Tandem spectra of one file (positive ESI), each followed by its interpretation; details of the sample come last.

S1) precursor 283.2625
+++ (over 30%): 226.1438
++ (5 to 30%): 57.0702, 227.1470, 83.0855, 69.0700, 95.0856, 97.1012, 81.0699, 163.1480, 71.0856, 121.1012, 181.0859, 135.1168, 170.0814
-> Composition C18H35O2+; not identified further. Observed at 345 s.

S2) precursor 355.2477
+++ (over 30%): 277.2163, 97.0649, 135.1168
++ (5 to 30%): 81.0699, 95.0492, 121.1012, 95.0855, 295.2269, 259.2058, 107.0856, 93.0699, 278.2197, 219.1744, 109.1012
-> C20H35O5+; most likely C20H34O5 as [M+H]+. No structure assigned. Observed at 347 s.
Assigned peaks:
  295.2269 = C18H31O3+
  277.2163 = C18H29O2+
  259.2058 = C18H27O+
  219.1744 = C15H23O+
  135.1168 = C10H15+
  121.1012 = C9H13+
  109.1012 = C8H13+
  107.0856 = C8H11+
  97.0649 = C6H9O+
  95.0855 = C7H11+
  95.0492 = C6H7O+
  93.0699 = C7H9+
  81.0699 = C6H9+

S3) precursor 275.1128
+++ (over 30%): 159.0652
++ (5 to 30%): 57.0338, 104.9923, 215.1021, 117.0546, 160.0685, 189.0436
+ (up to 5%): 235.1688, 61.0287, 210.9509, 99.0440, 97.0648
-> Ion formula probably C12H19O7+. This spectrum alone may not be enough to confirm it. Observed at 348 s.
Assigned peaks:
  159.0652 = C7H11O4+
  117.0546 = C5H9O3+
  57.0338 = C3H5O+

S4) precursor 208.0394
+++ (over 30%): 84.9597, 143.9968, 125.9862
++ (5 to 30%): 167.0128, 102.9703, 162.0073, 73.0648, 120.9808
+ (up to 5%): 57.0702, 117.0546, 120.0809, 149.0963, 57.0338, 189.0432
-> Reads as calcium adduct ion (CaC7H10N3O2+). Observed at 348 s.

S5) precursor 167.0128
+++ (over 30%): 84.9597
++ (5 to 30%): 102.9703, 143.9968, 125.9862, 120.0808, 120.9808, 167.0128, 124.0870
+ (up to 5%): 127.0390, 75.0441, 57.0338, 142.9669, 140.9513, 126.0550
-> Likely inorganic or metal-containing ion. Observed at 351 s.

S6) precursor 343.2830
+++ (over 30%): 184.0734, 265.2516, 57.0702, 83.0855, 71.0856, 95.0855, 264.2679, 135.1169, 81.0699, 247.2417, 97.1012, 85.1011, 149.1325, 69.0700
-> Low-mass fragments fit 135.1169 C10H15+, 97.1012 C7H13+, 95.0855 C7H11+, 85.1011 C6H13+, 83.0855 C6H11+, 81.0699 C6H9+, 71.0856 C5H11+, 69.0700 C5H9+, 57.0702 C4H9+. Observed at 353 s.

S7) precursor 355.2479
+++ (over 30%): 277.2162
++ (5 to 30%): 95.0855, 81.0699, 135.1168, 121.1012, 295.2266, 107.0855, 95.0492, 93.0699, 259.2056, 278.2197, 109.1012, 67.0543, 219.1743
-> C20H35O5+; most likely C20H34O5 as [M+H]+. No structure assigned. Observed at 353 s.
Assigned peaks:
  295.2266 = C18H31O3+
  277.2162 = C18H29O2+
  259.2056 = C18H27O+
  219.1743 = C15H23O+
  135.1168 = C10H15+
  121.1012 = C9H13+
  109.1012 = C8H13+
  107.0855 = C8H11+
  95.0855 = C7H11+
  95.0492 = C6H7O+
  93.0699 = C7H9+
  81.0699 = C6H9+
  67.0543 = C5H7+

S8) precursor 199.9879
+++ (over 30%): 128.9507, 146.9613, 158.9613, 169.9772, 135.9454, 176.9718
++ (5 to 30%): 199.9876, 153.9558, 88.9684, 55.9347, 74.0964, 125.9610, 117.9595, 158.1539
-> Reads as iron adduct ion (FeC5H8N2O3+). Observed at 353 s.

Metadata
Species: Baboon
Acquired on: Q Exactive
Preparation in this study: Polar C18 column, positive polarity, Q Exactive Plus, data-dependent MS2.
Study design: Untargeted LC-MS/MS profiling of baboon blood samples run in positive mode with a pooled QC.
This injection: method: Polar C18, positive polarity, Q Exactive Plus, ddMS2; material: blood
Dataset: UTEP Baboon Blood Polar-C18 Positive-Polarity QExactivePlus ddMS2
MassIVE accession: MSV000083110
